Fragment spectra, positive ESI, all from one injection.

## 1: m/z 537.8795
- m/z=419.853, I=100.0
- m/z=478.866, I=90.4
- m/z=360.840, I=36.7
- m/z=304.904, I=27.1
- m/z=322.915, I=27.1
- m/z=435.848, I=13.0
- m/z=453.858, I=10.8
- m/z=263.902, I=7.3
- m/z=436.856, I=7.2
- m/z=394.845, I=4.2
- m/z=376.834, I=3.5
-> Reads as inorganic or metal-containing ion. tR 11.7 min.

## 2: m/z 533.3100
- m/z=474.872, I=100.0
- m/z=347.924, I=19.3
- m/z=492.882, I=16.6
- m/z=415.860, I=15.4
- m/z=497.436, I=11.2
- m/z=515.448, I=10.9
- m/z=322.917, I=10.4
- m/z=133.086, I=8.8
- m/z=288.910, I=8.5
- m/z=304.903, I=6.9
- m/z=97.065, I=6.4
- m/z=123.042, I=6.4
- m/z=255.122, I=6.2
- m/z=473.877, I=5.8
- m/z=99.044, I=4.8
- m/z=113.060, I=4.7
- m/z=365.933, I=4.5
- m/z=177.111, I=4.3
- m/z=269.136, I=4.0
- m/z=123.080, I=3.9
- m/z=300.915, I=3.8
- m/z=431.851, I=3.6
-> Ion formula probably C30H45O8+. A better scan would help confirm this. Much of the strong signal is not assigned to this ion. tR 11.5 min.

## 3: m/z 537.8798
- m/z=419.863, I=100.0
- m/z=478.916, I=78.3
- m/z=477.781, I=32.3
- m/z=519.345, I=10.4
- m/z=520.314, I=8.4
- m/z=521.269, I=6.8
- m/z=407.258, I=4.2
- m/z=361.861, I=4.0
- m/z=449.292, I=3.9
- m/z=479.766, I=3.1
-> Reads as inorganic or metal-containing ion. tR 11.6 min.

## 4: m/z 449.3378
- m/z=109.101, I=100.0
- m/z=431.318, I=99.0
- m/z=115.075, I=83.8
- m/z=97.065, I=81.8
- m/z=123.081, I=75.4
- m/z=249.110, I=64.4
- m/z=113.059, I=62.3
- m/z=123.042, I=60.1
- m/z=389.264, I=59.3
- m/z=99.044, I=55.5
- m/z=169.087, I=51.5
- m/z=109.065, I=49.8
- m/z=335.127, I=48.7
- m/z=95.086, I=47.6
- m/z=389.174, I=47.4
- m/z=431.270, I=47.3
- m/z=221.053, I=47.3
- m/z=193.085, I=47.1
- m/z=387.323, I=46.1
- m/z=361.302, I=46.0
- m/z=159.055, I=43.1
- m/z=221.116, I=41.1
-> Ion formula probably C26H45N2O4+. A better scan would help confirm this. tR 11.5 min.

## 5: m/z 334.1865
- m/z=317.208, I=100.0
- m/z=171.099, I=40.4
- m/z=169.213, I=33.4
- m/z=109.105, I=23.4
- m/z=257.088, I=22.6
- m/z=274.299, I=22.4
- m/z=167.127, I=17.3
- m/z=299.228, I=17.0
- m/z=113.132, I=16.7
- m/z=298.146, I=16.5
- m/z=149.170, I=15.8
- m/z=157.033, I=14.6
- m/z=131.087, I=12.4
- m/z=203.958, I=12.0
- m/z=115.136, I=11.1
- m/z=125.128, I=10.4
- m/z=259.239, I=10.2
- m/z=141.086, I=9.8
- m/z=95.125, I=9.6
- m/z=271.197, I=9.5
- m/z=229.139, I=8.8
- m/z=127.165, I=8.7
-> Ion formula probably C15H28NO7+. A better scan would help confirm this. tR 11.7 min.

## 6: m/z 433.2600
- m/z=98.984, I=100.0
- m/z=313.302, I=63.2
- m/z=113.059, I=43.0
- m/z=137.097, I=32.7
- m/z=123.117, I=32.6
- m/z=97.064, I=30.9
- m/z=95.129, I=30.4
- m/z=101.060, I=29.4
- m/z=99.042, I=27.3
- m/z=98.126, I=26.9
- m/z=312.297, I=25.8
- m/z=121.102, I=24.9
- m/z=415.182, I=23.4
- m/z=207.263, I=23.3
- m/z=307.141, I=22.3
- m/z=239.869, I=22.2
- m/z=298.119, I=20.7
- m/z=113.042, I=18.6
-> By mass alone: 137.097 C9H13O+, 123.117 C9H15+, 121.102 C9H13+, 101.060 C5H9O2+. tR 11.6 min.

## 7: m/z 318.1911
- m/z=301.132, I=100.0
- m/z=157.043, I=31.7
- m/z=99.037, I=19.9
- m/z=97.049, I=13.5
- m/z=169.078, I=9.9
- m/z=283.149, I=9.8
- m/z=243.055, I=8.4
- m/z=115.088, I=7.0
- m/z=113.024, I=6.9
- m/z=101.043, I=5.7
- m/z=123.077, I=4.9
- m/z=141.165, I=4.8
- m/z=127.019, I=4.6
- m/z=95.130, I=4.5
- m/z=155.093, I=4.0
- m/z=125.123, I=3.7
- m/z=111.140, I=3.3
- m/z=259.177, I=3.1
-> The ion is C15H28NO6+. A better scan would help confirm this. Much of the strong signal is not assigned to this ion. tR 11.6 min.

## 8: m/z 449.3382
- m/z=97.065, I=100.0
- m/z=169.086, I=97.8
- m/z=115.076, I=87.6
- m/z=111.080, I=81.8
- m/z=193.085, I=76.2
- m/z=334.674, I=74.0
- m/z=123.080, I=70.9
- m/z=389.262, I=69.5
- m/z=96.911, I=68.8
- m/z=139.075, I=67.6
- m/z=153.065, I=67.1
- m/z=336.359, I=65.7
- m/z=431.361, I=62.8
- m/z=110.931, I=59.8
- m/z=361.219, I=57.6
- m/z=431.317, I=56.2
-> Ion formula probably C26H45N2O4+. A better scan would help confirm this. tR 11.7 min.

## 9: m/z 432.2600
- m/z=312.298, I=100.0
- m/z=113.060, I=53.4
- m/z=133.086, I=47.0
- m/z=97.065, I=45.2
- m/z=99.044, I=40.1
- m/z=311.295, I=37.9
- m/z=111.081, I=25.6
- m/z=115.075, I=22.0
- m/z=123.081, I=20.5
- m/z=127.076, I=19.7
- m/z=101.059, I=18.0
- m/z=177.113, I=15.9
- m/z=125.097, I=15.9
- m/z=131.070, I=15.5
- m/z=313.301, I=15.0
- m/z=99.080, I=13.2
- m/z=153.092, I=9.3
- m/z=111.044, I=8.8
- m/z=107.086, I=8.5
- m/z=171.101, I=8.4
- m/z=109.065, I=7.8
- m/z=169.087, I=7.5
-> By mass alone: 169.087 C9H13O3+, 153.092 C9H13O2+, 133.086 C6H13O3+, 131.070 C6H11O3+, 127.076 C7H11O2+, 125.097 C8H13O+, 123.081 C8H11O+, 115.075 C6H11O2+, 113.060 C6H9O2+, 111.081 C7H11O+, 111.044 C6H7O2+, 109.065 C7H9O+, 107.086 C8H11+, 99.044 C5H7O2+. tR 11.8 min.

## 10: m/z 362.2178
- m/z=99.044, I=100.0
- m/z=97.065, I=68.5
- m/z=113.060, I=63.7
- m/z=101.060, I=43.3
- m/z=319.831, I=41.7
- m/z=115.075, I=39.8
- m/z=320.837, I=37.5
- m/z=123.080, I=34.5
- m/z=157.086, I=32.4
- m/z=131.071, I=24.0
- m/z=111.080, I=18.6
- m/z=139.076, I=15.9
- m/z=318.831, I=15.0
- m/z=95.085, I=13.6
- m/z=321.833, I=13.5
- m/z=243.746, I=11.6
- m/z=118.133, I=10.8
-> Ion C17H32NO7+, likely [M+NH4]+ of C17H28O7; structure open. tR 11.5 min.
Annotated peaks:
  157.086 C8H13O3+
  139.076 C8H11O2+
  131.071 C6H11O3+
  123.080 C8H11O+
  115.075 C6H11O2+
  113.060 C6H9O2+
  111.080 C7H11O+
  101.060 C5H9O2+
  99.044 C5H7O2+
  97.065 C6H9O+
  95.085 C7H11+

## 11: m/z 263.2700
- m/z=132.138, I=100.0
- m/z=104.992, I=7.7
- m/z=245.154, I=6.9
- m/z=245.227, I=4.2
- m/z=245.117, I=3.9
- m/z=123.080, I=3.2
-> Ion formula probably C14H35N2O2+. tR 11.5 min.
Annotated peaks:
  132.138 C7H18NO+

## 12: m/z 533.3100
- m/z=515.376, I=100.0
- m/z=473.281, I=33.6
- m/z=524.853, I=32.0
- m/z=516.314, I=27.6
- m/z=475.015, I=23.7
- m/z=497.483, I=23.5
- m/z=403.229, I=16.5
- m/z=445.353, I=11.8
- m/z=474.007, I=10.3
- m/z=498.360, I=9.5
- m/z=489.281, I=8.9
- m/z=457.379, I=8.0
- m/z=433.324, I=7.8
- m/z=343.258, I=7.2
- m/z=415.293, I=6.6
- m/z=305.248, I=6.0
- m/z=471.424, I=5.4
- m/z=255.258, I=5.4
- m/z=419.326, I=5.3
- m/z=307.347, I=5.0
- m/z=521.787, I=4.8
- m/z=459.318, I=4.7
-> Ion formula probably C30H45O8+. A better scan would help confirm this. tR 11.5 min.

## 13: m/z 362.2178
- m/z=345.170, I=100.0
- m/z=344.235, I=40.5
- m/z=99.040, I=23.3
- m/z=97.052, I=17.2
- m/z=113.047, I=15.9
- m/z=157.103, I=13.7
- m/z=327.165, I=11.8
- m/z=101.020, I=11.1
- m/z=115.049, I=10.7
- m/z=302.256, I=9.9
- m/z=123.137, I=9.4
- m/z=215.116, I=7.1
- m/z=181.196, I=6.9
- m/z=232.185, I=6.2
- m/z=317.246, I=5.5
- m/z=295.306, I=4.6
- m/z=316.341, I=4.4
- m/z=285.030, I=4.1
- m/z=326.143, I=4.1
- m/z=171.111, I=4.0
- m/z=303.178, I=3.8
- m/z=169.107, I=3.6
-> The ion is C17H32NO7+. A better scan would help confirm this. tR 11.5 min.

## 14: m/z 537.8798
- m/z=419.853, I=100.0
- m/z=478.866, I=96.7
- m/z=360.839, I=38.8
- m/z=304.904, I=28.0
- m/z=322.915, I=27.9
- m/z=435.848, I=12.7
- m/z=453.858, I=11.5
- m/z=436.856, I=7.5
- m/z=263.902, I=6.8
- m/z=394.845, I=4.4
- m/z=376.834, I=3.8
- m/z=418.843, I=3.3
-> Reads as inorganic or metal-containing ion. tR 11.6 min.

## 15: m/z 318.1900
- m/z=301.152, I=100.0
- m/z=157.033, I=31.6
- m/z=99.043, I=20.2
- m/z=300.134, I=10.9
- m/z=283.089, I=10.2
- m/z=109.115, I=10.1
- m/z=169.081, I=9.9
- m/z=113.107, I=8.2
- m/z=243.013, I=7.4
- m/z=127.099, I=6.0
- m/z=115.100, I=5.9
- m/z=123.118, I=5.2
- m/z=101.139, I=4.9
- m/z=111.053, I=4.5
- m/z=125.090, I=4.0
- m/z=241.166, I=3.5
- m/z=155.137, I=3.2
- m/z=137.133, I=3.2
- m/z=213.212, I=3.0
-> Ion formula probably C15H28NO6+. A better scan would help confirm this. tR 11.4 min.

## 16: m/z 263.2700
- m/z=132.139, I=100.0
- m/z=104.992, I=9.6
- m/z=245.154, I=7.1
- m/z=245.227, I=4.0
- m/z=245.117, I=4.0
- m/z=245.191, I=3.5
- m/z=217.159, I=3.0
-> Ion formula probably C14H35N2O2+. tR 11.7 min.
Annotated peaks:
  132.139 C7H18NO+

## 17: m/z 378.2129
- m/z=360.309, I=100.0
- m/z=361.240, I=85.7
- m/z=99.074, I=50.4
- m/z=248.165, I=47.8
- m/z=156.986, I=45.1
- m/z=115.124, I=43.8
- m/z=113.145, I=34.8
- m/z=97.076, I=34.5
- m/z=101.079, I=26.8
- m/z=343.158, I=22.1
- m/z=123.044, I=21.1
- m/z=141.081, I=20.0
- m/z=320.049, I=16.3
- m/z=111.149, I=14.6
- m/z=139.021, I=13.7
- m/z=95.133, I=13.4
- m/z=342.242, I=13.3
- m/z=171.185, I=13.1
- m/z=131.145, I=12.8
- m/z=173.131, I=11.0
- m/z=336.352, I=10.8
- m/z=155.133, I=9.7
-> By mass alone: 171.185 C10H23N2+, 123.044 C7H7O2+, 97.076 C5H9N2+. tR 11.6 min.

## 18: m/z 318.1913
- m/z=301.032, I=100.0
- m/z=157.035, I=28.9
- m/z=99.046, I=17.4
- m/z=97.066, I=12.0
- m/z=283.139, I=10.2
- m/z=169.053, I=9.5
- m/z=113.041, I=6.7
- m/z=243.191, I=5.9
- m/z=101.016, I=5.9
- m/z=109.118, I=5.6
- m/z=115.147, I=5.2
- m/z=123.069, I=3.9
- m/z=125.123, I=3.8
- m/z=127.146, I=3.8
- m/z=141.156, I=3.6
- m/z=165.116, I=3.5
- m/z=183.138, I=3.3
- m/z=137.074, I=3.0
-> The ion is C15H28NO6+. A better scan would help confirm this. Much of the strong signal is not assigned to this ion. tR 11.8 min.

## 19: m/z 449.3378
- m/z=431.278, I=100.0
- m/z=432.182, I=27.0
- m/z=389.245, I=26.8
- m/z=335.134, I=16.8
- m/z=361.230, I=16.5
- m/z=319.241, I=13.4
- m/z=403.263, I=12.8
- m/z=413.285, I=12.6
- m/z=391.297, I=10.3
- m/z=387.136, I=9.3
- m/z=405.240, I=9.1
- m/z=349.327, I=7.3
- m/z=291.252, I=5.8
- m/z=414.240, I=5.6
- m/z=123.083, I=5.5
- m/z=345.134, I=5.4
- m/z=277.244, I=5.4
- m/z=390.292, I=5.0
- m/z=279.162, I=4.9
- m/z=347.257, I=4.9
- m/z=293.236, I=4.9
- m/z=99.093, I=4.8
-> Ion formula probably C26H45N2O4+. A better scan would help confirm this. tR 11.5 min.

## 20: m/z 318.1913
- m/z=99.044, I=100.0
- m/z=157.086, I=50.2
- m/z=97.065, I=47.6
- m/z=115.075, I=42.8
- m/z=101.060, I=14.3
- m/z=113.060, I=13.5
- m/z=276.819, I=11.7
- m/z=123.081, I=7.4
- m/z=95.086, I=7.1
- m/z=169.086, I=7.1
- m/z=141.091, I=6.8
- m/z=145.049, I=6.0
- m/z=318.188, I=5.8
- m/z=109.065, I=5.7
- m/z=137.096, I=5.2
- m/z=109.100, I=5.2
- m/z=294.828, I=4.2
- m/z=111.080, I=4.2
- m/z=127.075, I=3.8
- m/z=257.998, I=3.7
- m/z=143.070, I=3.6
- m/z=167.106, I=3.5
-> Ion C15H28NO6+, likely [M+NH4]+ of C15H24O6; structure open. tR 11.7 min.
Ranked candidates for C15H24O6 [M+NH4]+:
  CC=COC1C(C2COC(C)(C)O2)OC2OC(C)(C)OC21 (11%)
  other (89%)
Annotated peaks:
  318.188 C15H28NO6+ precursor
  169.086 C9H13O3+
  157.086 C8H13O3+
  145.049 C6H9O4+
  141.091 C8H13O2+
  137.096 C9H13O+
  123.081 C8H11O+
  115.075 C6H11O2+
  113.060 C6H9O2+
  111.080 C7H11O+
  109.100 C8H13+
  109.065 C7H9O+
  101.060 C5H9O2+
  99.044 C5H7O2+
  97.065 C6H9O+
  95.086 C7H11+

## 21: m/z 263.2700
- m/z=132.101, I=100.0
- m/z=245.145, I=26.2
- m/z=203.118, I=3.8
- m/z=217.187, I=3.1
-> Ion formula probably C14H35N2O2+. A better scan would help confirm this. tR 11.7 min.

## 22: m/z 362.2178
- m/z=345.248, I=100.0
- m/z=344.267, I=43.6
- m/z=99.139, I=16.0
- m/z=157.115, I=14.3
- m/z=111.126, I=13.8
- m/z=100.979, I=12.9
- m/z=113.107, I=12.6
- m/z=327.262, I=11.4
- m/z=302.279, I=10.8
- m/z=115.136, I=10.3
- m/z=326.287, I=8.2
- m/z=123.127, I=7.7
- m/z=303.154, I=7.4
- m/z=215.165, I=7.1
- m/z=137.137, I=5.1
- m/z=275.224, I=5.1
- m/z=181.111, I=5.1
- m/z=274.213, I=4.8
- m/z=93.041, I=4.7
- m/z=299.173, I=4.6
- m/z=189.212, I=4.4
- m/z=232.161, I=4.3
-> The ion is C17H32NO7+. A better scan would help confirm this. tR 11.7 min.

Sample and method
Acquired on: LTQ Velos ETD
Sample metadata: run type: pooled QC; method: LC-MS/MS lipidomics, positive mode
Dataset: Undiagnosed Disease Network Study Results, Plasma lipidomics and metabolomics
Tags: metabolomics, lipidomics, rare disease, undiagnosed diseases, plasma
